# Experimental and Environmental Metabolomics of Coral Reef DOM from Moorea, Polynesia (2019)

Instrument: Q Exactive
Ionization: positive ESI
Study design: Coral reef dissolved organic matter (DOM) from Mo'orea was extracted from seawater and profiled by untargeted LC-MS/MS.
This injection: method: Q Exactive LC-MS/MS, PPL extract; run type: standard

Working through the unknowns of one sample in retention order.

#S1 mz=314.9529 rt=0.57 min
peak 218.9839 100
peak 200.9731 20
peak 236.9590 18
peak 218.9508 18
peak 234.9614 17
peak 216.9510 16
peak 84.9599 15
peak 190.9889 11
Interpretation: Likely inorganic or metal-containing ion.

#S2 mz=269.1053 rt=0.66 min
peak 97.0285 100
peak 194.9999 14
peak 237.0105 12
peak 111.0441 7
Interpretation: By mass alone: 111.0441 C6H7O2+, 97.0285 C5H5O2+. Ranked ion formulas (unconfirmed): C10H21O6S+ (score 0.49, explains 52%).

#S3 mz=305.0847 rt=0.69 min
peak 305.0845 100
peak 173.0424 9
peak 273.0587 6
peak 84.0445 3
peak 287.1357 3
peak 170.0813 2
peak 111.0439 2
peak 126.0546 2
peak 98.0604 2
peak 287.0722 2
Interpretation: Precursor loses CH4O to 273.0587, C5H8O4 to 173.0424. By mass alone: 170.0813 C8H12NO3+, 111.0439 C6H7O2+, 98.0604 C5H8NO+, 84.0445 C4H6NO+. Commonly read as 84.0445 (glutamate or glutamine fragment), though other structures fit.

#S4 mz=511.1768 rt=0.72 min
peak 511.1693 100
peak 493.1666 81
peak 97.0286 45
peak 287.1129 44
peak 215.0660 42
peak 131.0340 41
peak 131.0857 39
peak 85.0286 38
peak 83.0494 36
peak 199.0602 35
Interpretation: Precursor loses H2O to 493.1666. By mass alone: 131.0857 C10H11+, 131.0340 C5H7O4+, 97.0286 C5H5O2+, 85.0286 C4H5O2+, 83.0494 C5H7O+.

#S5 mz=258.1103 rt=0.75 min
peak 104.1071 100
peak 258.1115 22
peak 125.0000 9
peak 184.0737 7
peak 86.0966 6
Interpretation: Ranked ion formulas (unconfirmed): C8H21NO6P+ (score 0.75, explains 88%); C10H21KNO4+ (score 0.14, explains 88%). If C8H21NO6P+: fragments: 184.0737 C5H15NO4P+, 125.0000 C2H6O4P+, 104.1071 C5H14NO+, 86.0966 C5H12N+. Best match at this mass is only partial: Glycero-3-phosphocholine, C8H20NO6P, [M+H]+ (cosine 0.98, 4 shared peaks).

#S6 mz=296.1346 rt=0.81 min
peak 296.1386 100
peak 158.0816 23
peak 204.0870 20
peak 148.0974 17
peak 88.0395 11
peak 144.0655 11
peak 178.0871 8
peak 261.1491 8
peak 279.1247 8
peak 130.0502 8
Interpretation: Ranked ion formulas (unconfirmed): C11H22NO8+ (score 0.74, explains 68%). Top candidate: [M+H]+ of C11H21NO8. If C11H22NO8+: fragments: 204.0870 C8H14NO5+, 178.0871 C10H12NO2+, 158.0816 C7H12NO3+, 148.0974 C6H14NO3+, 144.0655 C6H10NO3+, 130.0502 C5H8NO3+, 88.0395 C3H6NO2+.

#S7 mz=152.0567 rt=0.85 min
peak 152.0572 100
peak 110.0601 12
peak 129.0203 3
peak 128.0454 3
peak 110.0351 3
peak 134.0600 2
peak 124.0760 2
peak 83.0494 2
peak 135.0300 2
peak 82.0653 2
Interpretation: Composition C5H6N5O+; not identified further.

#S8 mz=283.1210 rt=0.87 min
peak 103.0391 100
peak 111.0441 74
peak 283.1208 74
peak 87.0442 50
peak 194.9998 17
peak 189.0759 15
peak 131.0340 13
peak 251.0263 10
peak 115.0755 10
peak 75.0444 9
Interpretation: Ranked ion formulas (unconfirmed): C11H23O6S+ (score 0.64, explains 79%). Top candidate: [M+H]+ of C11H22O6S. If C11H23O6S+: fragment formulas: 189.0759 C8H13O5+, 131.0340 C5H7O4+, 115.0755 C6H11O2+, 111.0441 C6H7O2+, 103.0391 C4H7O3+, 87.0442 C4H7O2+, 75.0444 C3H7O2+.

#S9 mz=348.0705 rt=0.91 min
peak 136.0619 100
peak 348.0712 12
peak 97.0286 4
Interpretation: Likely adenosine 5'-monophosphate, Nc1ncnc2c1ncn2C1OC(COP(=O)(O)O)C(O)C1O (C10H14N5O7P, [M+H]+). Class: Purine nucleotides.
Peak formulas, by exact mass: 97.0286 = C5H5O2+; 136.0619 = C5H6N5+ protonated adenine; 348.0712 = precursor
Structure candidates for C10H14N5O7P [M+H]+, most likely first: adenosine 5'-monophosphate, Nc1ncnc2c1ncn2C1OC(COP(=O)(O)O)C(O)C1O 0.78; 2'-Adenylic acid, Nc1ncnc2c1ncn2C1OC(CO)C(O)C1OP(=O)(O)O 0.05; 3'-AMP, Nc1ncnc2c1ncn2C1OC(CO)C(OP(=O)(O)O)C1O 0.04; 7-(5-O-phosphono-ribofuranosyl)-7H-purin-2-amine, N=c1nc2ncn(C3OC(COP(=O)(O)O)C(O)C3O)c2c[nH]1 0.03; something else 0.10

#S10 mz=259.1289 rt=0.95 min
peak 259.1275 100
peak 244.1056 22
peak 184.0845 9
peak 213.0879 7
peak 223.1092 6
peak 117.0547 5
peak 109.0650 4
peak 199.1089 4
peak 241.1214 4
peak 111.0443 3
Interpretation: Precursor loses C2H6O to 213.0879, C2H4O2 to 199.1089. By mass alone: 117.0547 C5H9O3+, 111.0443 C6H7O2+, 109.0650 C7H9O+.

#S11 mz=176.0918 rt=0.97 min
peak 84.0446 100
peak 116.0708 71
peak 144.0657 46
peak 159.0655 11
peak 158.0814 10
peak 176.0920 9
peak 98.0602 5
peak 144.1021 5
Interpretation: Tentatively dimethyl 2-aminopentanedioate, COC(=O)CCC(N)C(=O)OC (C7H13NO4, [M+H]+). Class: Carboxylic acids and derivatives.
Peak formulas, by exact mass: 84.0446 = C4H6NO+ (loss of C3H8O3); 98.0602 = C5H8NO+ (loss of C2H6O3); 116.0708 = C5H10NO2+ (loss of C2H4O2); 144.0657 = C6H10NO3+ (loss of CH4O); 158.0814 = C7H12NO3+ (loss of H2O); 159.0655 = C7H11O4+ (loss of NH3); 176.0920 = precursor
Structure candidates for C7H13NO4 [M+H]+, most likely first: dimethyl 2-aminopentanedioate, COC(=O)CCC(N)C(=O)OC 0.70; something else 0.30

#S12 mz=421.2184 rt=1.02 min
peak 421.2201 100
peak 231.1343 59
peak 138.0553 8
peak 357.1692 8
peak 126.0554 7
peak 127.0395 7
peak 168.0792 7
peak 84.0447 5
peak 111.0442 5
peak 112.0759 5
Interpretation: Tentative composition C18H33N2O9+.
Peak formulas, by exact mass: 84.0447 = C4H6NO+; 111.0442 = C6H7O2+; 112.0759 = C6H10NO+; 126.0554 = C6H8NO2+; 127.0395 = C6H7O3+; 138.0553 = C7H8NO2+; 168.0792 = C9H12O3+•; 231.1343 = C10H19N2O4+ (loss of C8H14O5); 421.2201 = precursor

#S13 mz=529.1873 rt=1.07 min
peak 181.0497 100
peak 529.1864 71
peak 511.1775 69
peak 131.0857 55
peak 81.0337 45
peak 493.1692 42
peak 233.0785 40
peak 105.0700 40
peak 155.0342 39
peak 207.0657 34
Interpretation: Precursor loses H2O to 511.1775. By mass alone: 155.0342 C7H7O4+, 131.0857 C10H11+, 105.0700 C8H9+, 81.0337 C5H5O+.

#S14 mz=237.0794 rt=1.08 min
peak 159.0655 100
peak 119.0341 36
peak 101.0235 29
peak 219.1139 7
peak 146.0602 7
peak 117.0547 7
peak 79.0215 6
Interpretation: Ranked ion formulas (unconfirmed): C9H17O5S+ (score 0.82, explains 73%). Top candidate: [M+H]+ of C9H16O5S. If C9H17O5S+: fragment formulas: 159.0655 C7H11O4+, 119.0341 C4H7O4+, 117.0547 C5H9O3+, 101.0235 C4H5O3+, 79.0215 C2H7OS+.

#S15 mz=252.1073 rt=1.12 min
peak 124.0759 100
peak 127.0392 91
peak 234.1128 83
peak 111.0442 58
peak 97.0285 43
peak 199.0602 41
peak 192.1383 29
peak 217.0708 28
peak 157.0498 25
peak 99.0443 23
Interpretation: Precursor loses H2O + NH3 to 217.0708. By mass alone: 124.0759 C7H10NO+, 111.0442 C6H7O2+, 99.0443 C5H7O2+, 97.0285 C5H5O2+.

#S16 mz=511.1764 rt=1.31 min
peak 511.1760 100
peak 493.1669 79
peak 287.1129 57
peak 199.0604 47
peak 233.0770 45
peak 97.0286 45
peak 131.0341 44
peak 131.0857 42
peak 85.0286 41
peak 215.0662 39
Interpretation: Precursor loses H2O to 493.1669. Ranked ion formulas (unconfirmed): C19H31N2O14+ (score 0.74, explains 96%). If C19H31N2O14+: main product ions: 493.1669 C19H29N2O13+, 287.1129 C13H19O7+, 233.0770 C8H13N2O6+, 215.0662 C8H11N2O5+, 199.0604 C9H11O5+, 131.0857 C10H11+, 131.0341 C5H7O4+, 97.0286 C5H5O2+, 85.0286 C4H5O2+.

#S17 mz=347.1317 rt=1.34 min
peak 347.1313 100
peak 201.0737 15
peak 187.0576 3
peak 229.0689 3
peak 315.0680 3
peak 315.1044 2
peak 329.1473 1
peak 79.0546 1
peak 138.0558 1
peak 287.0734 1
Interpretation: C13H24NaO9+; most likely C13H24O9 as [M+Na]+. No structure assigned. Another ion of the same compound would help confirm this.
Peak formulas, by exact mass: 79.0546 = C6H7+; 187.0576 = C6H12NaO5+ (loss of C7H12O4); 201.0737 = C7H14NaO5+ (loss of C6H10O4); 229.0689 = C8H14NaO6+ (loss of C5H10O3); 287.0734 = C10H16NaO8+ (loss of C3H8O); 315.1044 = C12H20NaO8+ (loss of CH4O); 347.1313 = precursor

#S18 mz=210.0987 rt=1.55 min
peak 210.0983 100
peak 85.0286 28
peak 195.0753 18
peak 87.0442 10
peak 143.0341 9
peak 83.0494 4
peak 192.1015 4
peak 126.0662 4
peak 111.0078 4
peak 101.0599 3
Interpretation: C8H12N5O2+; most likely C8H11N5O2 as [M+H]+. No structure assigned.
Peak formulas, by exact mass: 83.0494 = C5H7O+ (loss of C3H5N5O); 85.0286 = C4H5O2+ (loss of C4H7N5); 87.0442 = C4H7O2+ (loss of C4H5N5); 101.0599 = C5H9O2+ (loss of C3H3N5); 126.0662 = C5H8N3O+ (loss of C3H4N2O); 195.0753 = C7H9N5O2+•; 210.0983 = precursor

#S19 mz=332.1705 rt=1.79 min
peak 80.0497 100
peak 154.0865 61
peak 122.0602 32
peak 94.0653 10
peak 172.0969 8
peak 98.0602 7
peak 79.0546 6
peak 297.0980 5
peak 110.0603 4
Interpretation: Tentative composition C15H26NO7+.
Peak formulas, by exact mass: 79.0546 = C6H7+; 80.0497 = C5H6N+; 94.0653 = C6H8N+; 98.0602 = C5H8NO+; 110.0603 = C6H8NO+; 122.0602 = C7H8NO+; 154.0865 = C8H12NO2+ (loss of C7H14O5); 172.0969 = C8H14NO3+ (loss of C7H12O4)

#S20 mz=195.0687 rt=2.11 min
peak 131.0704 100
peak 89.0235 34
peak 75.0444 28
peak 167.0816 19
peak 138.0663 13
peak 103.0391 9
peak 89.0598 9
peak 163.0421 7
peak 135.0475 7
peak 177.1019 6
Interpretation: C7H15O4S+; most likely C7H14O4S as [M+H]+. No structure assigned.
Peak formulas, by exact mass: 75.0444 = C3H7O2+ (loss of C4H8O2S); 89.0235 = C3H5O3+ (loss of C4H10OS); 89.0598 = C4H9O2+ (loss of C3H6O2S); 103.0391 = C4H7O3+ (loss of C3H8OS); 131.0704 = C6H11O3+ (loss of CH4OS); 135.0475 = C5H11O2S+ (loss of C2H4O2); 163.0421 = C6H11O3S+ (loss of CH4O)

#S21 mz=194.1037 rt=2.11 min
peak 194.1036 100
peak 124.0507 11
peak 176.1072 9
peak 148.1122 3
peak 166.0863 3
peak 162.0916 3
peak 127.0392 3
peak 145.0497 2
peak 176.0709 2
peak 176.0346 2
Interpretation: Tentative composition C8H12N5O+.

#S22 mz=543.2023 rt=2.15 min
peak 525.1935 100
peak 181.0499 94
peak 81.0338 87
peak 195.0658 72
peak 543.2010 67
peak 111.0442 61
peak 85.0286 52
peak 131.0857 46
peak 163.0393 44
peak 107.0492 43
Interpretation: By mass alone: 131.0857 C10H11+, 111.0442 C6H7O2+, 107.0492 C7H7O+, 85.0286 C4H5O2+, 81.0338 C5H5O+. Ranked ion formulas (unconfirmed): C27H36NaO8S+ (score 0.15, explains 100%); C33H27N4O4+ (score 0.13, explains 100%).

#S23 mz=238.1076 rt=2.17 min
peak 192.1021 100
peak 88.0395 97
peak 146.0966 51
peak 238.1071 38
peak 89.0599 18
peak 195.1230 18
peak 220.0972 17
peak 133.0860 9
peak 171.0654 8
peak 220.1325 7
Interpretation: [M+H]+ of C12H15NO4; a weak lead is 1-carboxyethylphenylalanine, CC(NC(Cc1ccccc1)C(=O)O)C(=O)O or something close to it.
Peak formulas, by exact mass: 88.0395 = C3H6NO2+ (loss of C9H10O2); 89.0599 = C4H9O2+ (loss of C8H7NO2); 133.0860 = C6H13O3+ (loss of C6H3NO); 146.0966 = C10H12N+ (loss of C2H4O4); 171.0654 = C8H11O4+ (loss of C4H5N); 192.1021 = C11H14NO2+ (loss of CH2O2); 220.0972 = C12H14NO3+ (loss of H2O); 238.1071 = precursor
Structure candidates for C12H15NO4 [M+H]+, most likely first: 1-carboxyethylphenylalanine, CC(NC(Cc1ccccc1)C(=O)O)C(=O)O 0.10; something else 0.90

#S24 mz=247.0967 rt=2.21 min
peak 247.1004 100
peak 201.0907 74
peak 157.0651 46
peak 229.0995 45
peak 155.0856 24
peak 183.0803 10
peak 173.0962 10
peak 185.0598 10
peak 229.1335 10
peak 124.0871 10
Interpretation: Precursor loses CH2O2 to 201.0907, CH2O2 + H2O to 183.0803, C2H2O3 to 173.0962. By mass alone: 155.0856 C12H11+, 124.0871 C6H10N3+.

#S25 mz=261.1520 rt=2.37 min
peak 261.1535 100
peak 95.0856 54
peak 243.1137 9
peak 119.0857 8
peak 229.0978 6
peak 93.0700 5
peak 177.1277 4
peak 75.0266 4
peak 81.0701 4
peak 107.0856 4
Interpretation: Ranked ion formulas (unconfirmed): C13H25O3S+ (score 0.85, explains 80%). If C13H25O3S+: main product ions: 177.1277 C12H17O+, 119.0857 C9H11+, 107.0856 C8H11+, 95.0856 C7H11+, 93.0700 C7H9+, 81.0701 C6H9+, 75.0266 C3H7S+.

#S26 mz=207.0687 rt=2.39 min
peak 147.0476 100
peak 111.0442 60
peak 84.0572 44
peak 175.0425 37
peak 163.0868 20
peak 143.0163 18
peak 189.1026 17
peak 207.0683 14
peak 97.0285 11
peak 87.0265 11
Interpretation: C8H15O4S+; most likely C8H14O4S as [M+H]+. No structure assigned.
Peak formulas, by exact mass: 87.0265 = C4H7S+ (loss of C4H8O4); 97.0285 = C5H5O2+ (loss of C3H10O2S); 111.0442 = C6H7O2+ (loss of C2H8O2S); 143.0163 = C6H7O2S+ (loss of C2H8O2); 147.0476 = C6H11O2S+ (loss of C2H4O2); 175.0425 = C7H11O3S+ (loss of CH4O); 207.0683 = precursor

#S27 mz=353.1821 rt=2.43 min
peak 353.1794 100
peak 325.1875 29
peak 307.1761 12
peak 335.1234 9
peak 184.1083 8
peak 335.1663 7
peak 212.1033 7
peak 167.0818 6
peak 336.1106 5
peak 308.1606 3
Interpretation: Precursor loses CO to 325.1875, CH3NO to 308.1606, CH2O2 to 307.1761. By mass alone: 167.0818 C8H11N2O2+.

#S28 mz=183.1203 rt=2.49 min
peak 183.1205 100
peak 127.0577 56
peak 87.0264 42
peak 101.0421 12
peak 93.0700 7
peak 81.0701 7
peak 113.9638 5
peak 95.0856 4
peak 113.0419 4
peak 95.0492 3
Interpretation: Tentative composition C11H19S+.
Peak formulas, by exact mass: 81.0701 = C6H9+ (loss of C5H10S); 87.0264 = C4H7S+ (loss of C7H12); 93.0700 = C7H9+ (loss of C4H10S); 95.0856 = C7H11+ (loss of C4H8S); 101.0421 = C5H9S+ (loss of C6H10); 113.0419 = C6H9S+ (loss of C5H10); 127.0577 = C7H11S+ (loss of C4H8); 183.1205 = precursor

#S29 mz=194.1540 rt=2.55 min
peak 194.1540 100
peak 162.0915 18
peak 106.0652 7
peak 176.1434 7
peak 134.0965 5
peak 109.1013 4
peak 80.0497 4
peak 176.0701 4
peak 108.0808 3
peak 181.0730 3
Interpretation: C12H20NO+; most likely C12H19NO as [M+H]+. No structure assigned.
Peak formulas, by exact mass: 80.0497 = C5H6N+ (loss of C7H14O); 106.0652 = C7H8N+ (loss of C5H12O); 108.0808 = C7H10N+ (loss of C5H10O); 109.1013 = C8H13+ (loss of C4H7NO); 134.0965 = C9H12N+ (loss of C3H8O); 176.1434 = C12H18N+ (loss of H2O); 194.1540 = precursor

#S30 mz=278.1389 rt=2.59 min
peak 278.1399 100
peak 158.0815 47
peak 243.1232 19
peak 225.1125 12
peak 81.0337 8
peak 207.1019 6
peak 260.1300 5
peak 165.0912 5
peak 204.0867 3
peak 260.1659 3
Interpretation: Composition C15H20NO4+; not identified further. This scan alone may not settle the call.
Peak formulas, by exact mass: 81.0337 = C5H5O+ (loss of C10H15NO3); 158.0815 = C7H12NO3+ (loss of C8H8O); 165.0912 = C10H13O2+ (loss of C5H7NO2); 207.1019 = C12H15O3+ (loss of C3H5NO); 225.1125 = C12H17O4+ (loss of C3H3N); 278.1399 = precursor

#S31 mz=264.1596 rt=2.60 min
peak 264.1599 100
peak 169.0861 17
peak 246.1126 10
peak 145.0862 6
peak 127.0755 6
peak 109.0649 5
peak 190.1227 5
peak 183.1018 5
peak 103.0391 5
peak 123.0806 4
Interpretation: C15H22NO3+; most likely C15H21NO3 as [M+H]+. No structure assigned.
Peak formulas, by exact mass: 103.0391 = C4H7O3+ (loss of C11H15N); 109.0649 = C7H9O+ (loss of C8H13NO2); 123.0806 = C8H11O+ (loss of C7H11NO2); 127.0755 = C7H11O2+ (loss of C8H11NO); 145.0862 = C7H13O3+ (loss of C8H9N); 169.0861 = C9H13O3+ (loss of C6H9N); 183.1018 = C10H15O3+ (loss of C5H7N); 190.1227 = C12H16NO+ (loss of C3H6O2); 264.1599 = precursor

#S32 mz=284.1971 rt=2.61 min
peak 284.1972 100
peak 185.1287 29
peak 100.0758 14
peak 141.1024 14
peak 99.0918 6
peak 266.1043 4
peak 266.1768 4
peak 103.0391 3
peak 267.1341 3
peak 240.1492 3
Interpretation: C14H26N3O3+; most likely C14H25N3O3 as [M+H]+. No structure assigned.
Peak formulas, by exact mass: 99.0918 = C5H11N2+ (loss of C9H15NO3); 100.0758 = C5H10NO+ (loss of C9H16N2O2); 103.0391 = C4H7O3+ (loss of C10H19N3); 141.1024 = C7H13N2O+ (loss of C7H13NO2); 185.1287 = C9H17N2O2+ (loss of C5H9NO); 284.1972 = precursor

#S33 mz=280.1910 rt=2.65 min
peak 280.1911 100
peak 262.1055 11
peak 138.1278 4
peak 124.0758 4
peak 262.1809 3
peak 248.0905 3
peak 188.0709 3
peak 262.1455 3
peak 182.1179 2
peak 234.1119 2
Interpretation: Tentative composition C16H26NO3+. This scan alone may not settle the call.

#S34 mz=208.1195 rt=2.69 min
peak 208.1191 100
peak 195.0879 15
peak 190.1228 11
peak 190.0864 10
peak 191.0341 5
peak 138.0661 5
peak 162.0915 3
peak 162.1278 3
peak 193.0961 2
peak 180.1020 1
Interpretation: Tentative composition C9H14N5O+. The call may need more than this one scan.
